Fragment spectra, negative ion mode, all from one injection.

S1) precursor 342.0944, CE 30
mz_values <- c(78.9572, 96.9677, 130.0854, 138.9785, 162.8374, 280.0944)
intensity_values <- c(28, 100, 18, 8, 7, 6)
Fragment formulas: 280.0944 C10H19NO6P-, 138.9785 C2H4O5P-. Likely formula C11H22NO9P ([M-H]-, ion C11H21NO9P-). Some main peaks are unassigned, so the spectrum may be mixed. Retention time: 3.4 min.

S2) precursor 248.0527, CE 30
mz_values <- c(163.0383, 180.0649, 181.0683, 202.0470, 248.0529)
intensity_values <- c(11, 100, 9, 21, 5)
Losses from the precursor: CH2O2 to 202.0470. Tentative composition C10H11NNaO5-. Another ion of the same compound would help confirm this. (p = 0.82). Retention time: 3.4 min.

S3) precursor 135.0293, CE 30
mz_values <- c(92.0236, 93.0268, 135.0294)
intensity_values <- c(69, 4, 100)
Tentative composition C4H7O5-. Another ion of the same compound would help confirm this. Retention time: 3.4 min.

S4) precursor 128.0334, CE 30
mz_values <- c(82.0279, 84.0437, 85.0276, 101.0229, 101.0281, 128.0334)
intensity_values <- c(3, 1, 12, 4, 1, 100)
Losses from the precursor: HCN to 101.0229, HNCO to 85.0276, CH2O2 to 82.0279. Retention time: 3.4 min.

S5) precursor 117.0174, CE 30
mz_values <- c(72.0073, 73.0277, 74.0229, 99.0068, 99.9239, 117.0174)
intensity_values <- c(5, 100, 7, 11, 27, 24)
Losses from the precursor: H2O to 99.0068, CO2 to 73.0277. Retention time: 3.4 min.

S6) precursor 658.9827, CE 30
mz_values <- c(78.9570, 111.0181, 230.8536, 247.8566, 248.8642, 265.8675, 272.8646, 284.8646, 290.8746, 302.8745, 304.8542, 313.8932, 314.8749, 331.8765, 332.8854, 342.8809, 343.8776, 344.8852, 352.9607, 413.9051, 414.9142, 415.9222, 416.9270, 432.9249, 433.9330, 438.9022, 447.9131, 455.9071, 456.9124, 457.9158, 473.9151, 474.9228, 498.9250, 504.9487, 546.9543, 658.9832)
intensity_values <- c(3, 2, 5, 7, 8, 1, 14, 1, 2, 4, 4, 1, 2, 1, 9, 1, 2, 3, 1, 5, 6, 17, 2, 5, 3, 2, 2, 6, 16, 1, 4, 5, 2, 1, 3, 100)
Reads as inorganic or metal-containing ion. (p = 0.80). Retention time: 3.4 min.

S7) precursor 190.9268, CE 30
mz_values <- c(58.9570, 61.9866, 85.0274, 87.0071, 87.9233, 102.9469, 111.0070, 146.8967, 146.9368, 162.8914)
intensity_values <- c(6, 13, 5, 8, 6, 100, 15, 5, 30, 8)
Reads as inorganic or metal-containing ion. (p = 0.80). Retention time: 3.4 min.

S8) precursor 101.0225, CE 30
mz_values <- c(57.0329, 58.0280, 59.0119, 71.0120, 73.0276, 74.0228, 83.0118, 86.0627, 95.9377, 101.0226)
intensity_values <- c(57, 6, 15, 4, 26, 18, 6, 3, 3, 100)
Losses from the precursor: H2O to 83.0118, CO to 73.0276, C2H2O to 59.0119, CO2 to 57.0329. Retention time: 3.4 min.

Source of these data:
Organism: Homo sapiens
Material: colorectal cancer cells
Method: negative mode, HSS T3 reversed phase
Time: 72 h pyruvate deprivation
Genotype: wild type (negative control shRNA)
Treatment: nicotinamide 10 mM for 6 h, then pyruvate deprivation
Strain: RKO
Title: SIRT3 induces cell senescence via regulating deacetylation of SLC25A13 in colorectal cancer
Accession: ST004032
